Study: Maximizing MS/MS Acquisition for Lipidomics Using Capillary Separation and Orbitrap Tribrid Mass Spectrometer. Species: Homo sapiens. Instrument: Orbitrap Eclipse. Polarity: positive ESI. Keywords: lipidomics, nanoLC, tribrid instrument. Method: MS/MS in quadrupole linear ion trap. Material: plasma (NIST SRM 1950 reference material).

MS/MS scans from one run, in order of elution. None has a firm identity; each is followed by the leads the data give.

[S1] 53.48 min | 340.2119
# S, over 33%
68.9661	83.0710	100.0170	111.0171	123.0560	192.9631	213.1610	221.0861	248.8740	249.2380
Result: Best ion formula, uncertain: C18H30NO5+.

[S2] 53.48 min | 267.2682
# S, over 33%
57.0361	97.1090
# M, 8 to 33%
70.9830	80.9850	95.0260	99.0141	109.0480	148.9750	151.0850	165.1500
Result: Best ion formula, uncertain: C18H35O+. Much of the strong signal is not assigned to this ion.

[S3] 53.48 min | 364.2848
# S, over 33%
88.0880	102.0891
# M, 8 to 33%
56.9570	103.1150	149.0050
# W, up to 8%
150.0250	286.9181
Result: Best ion formula, uncertain: C22H38NO3+.

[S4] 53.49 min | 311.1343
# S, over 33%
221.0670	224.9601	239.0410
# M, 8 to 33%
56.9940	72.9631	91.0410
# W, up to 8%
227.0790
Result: Likely siloxane background ion. This scan alone may not settle the call.

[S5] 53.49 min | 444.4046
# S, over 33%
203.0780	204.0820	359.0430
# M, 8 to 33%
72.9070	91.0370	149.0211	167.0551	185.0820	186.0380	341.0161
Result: Best ion formula, uncertain: C26H54NO4+. Much of the strong signal is not assigned to this ion.

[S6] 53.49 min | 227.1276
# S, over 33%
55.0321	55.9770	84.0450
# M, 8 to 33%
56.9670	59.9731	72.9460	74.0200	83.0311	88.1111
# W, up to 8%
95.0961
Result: Ion formula C12H19O4+; adduct and structure open. This scan alone may not settle the call. Much of the strong signal is not assigned to this ion.

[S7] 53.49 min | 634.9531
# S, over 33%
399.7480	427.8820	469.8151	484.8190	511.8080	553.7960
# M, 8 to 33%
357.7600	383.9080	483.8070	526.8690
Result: Likely inorganic or metal-containing ion.

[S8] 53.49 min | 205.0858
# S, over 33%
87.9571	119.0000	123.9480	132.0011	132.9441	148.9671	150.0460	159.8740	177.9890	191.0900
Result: Best ion formula, uncertain: C12H13O3+. Much of the strong signal is not assigned to this ion.

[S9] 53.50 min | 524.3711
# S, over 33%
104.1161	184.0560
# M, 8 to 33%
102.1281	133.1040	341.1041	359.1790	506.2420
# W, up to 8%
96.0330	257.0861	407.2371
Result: Best ion formula, uncertain: C26H55NO7P+. This scan alone may not settle the call.

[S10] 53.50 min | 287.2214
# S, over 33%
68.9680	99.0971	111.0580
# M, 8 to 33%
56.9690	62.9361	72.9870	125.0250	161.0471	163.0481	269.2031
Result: Best ion formula, uncertain: C16H31O4+. This scan alone may not settle the call. Much of the strong signal is not assigned to this ion.

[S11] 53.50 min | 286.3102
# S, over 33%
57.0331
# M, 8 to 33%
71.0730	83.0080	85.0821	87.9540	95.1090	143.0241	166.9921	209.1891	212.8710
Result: Best ion formula, uncertain: C18H40NO+.

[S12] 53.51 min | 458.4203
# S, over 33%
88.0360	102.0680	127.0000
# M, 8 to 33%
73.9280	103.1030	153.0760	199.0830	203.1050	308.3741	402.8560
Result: Best ion formula, uncertain: C27H56NO4+. Much of the strong signal is not assigned to this ion.

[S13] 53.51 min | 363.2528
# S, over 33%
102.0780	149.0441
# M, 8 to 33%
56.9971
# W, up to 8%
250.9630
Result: Best ion formula, uncertain: C22H35O4+. This scan alone may not settle the call. Much of the strong signal is not assigned to this ion.

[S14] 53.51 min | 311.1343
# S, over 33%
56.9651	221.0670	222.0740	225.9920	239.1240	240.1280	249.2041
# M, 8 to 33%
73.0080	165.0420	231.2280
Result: Likely siloxane background ion. This scan alone may not settle the call.

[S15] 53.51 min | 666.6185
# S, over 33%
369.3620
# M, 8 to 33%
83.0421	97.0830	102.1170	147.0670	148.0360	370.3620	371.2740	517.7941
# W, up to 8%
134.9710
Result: Best ion formula, uncertain: C45H80NO2+. This scan alone may not settle the call.
